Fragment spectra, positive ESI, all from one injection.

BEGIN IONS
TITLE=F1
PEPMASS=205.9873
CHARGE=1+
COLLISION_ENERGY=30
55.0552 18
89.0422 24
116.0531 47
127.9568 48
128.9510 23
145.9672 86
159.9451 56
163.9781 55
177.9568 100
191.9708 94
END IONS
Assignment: Reads as inorganic or metal-containing ion. tR 2.7 min.

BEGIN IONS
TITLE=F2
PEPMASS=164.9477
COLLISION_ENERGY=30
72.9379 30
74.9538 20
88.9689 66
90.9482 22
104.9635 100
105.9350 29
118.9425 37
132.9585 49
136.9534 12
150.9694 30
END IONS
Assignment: Likely iron adduct ion: FeC2H5O5+. tR 2.7 min.

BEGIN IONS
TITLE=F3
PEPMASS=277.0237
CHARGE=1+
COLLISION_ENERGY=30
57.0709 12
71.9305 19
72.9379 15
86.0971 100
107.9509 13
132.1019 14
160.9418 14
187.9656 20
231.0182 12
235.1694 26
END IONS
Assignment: Likely iron adduct ion: FeC9H14N2O3Na+. tR 2.8 min.

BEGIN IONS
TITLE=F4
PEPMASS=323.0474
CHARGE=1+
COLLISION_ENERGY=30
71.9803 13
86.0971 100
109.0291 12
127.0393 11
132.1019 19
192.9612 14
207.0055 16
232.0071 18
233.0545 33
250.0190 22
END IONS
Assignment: Low-mass fragments fit 127.0393 C6H7O3+, 109.0291 C6H5O2+, 86.0971 C5H12N+. Possible markers: 86.0971 (leucine or isoleucine immonium). Formula: undetermined. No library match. tR 2.8 min.

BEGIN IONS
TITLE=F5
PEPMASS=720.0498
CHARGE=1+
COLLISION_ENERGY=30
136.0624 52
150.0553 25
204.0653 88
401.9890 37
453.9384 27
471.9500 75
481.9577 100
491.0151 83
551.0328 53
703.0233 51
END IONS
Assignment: Low-mass fragments fit 136.0624 C5H6N5+. Possible markers: 136.0624 (protonated adenine). Formula: undetermined. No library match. tR 2.8 min.

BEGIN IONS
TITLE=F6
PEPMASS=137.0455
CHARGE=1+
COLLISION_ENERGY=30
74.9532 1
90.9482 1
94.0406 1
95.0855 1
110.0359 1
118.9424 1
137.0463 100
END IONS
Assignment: The ion is C5H5N4O+. Possibly formed in the source. tR 2.8 min.

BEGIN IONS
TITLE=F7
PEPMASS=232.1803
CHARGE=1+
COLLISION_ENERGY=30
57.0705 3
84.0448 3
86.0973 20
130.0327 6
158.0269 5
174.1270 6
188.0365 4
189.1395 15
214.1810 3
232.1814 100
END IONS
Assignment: Ion formula probably C14H22N3+. This spectrum alone may not be enough to confirm it. tR 2.9 min.
Assigned peaks: 57.0705 C4H9+ (C10H13N3 lost); 86.0973 C5H12N+ (C9H10N2 lost); 189.1395 C12H17N2+ (C2H5N lost); 232.1814 C14H22N3+ precursor

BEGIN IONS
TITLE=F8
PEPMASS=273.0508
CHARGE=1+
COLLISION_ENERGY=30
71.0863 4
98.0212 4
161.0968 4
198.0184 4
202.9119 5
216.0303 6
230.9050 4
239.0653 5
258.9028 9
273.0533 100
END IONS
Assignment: The ion is C8H14N2NaO5S+. Another ion of the same compound would help confirm this. tR 3.0 min.

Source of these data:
Organism or sample type: Homo sapiens
MS platform: Agilent 6545 QTOF
Preparation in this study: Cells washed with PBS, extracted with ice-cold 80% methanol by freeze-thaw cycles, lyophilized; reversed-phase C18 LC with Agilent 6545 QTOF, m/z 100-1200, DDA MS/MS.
Extract: 80% methanol
Genotype: control (empty vector)
Material: breast cancer cells
Strain: MDA-MB-231
Sample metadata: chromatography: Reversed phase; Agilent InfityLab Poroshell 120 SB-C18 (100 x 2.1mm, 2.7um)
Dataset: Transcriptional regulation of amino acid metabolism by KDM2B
